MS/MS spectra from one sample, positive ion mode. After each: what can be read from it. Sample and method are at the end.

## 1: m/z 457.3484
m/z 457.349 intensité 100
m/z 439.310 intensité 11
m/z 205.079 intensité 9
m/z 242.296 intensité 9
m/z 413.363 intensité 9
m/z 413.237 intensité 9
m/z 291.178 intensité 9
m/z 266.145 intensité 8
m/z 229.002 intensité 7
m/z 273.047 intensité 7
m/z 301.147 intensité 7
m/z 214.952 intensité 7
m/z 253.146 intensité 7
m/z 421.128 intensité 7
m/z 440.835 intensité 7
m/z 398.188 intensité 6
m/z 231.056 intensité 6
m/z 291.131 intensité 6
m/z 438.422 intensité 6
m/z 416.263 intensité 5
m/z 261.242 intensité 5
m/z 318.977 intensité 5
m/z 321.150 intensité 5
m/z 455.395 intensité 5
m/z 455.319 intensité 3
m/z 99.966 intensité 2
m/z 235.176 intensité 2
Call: Precursor loses CO2 to 413.363. Best ion formula, uncertain: C24H50NaO6+. Another ion of the same compound would help confirm this. It comes off at 444 s.

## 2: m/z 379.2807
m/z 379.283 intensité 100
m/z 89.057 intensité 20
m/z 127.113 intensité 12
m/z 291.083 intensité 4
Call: Ion formula C21H40NaO4+; adduct and structure open. Another ion of the same compound would help confirm this. It comes off at 442 s.

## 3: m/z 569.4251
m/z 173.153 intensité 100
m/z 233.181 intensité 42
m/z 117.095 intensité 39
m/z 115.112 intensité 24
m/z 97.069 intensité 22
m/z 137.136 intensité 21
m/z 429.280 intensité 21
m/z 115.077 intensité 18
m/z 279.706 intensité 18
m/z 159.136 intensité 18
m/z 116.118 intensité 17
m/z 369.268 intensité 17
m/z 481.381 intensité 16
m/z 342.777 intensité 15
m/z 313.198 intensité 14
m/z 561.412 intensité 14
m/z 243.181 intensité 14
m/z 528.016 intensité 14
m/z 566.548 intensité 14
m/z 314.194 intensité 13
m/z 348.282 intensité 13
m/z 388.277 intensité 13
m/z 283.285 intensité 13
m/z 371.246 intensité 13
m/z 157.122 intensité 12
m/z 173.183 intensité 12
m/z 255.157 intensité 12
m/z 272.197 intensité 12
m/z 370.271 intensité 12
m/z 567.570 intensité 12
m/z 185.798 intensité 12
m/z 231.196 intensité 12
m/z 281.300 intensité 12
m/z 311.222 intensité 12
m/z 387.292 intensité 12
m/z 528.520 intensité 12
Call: Fragments with one fitting formula: 116.118 C5H14N3+, 115.077 C6H11O2+. It comes off at 512 s.

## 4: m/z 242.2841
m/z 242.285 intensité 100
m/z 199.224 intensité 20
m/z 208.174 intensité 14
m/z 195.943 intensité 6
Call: Best ion formula, uncertain: C16H36N+. It comes off at 472 s.

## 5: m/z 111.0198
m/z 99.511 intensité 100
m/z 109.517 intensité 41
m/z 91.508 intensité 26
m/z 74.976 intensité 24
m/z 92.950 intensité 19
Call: Best ion formula, uncertain: C2H8O3P+. This scan alone may not settle the call. Much of the strong signal is not assigned to this ion. It comes off at 480 s.

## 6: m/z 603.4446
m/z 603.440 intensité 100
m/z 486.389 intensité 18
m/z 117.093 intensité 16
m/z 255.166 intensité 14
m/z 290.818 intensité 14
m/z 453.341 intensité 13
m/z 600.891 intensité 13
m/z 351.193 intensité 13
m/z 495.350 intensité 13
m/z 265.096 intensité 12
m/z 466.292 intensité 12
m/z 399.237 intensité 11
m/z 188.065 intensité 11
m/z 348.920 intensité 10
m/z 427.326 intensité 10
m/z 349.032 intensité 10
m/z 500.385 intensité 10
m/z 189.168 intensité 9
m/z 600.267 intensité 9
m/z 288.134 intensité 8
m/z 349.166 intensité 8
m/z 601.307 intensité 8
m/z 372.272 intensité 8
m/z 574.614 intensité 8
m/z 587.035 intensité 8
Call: Best ion formula, uncertain: C31H64NaO9+. Another ion of the same compound would help confirm this. It comes off at 447 s.

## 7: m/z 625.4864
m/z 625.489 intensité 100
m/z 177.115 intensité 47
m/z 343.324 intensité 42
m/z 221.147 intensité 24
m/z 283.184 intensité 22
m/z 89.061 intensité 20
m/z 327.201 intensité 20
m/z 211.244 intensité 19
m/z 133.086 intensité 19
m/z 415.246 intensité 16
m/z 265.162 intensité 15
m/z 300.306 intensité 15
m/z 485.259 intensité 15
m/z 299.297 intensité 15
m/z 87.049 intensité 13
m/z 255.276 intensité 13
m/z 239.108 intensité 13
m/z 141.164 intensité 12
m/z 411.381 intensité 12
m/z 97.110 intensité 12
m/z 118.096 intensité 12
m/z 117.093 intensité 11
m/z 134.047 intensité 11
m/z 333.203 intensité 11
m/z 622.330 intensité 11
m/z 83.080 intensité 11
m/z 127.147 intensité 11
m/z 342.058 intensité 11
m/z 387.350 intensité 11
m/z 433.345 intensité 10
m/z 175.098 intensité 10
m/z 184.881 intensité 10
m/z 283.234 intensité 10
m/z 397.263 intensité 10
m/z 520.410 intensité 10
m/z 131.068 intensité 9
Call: Best ion formula, uncertain: C33H69O10+. Another ion of the same compound would help confirm this. It comes off at 455 s.

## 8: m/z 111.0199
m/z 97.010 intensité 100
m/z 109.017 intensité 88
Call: Best ion formula, uncertain: C2H8O3P+. This scan alone may not settle the call. Much of the strong signal is not assigned to this ion. It comes off at 486 s.

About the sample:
Sample origin: Homo sapiens
Acquired on: maXis
Run details: clinical group: healthy; material: skin swab, chest; time: Week 7; method: reverse phase C18, positive ESI, Maxis Impact II
Study: Lululemon clothes study
MassIVE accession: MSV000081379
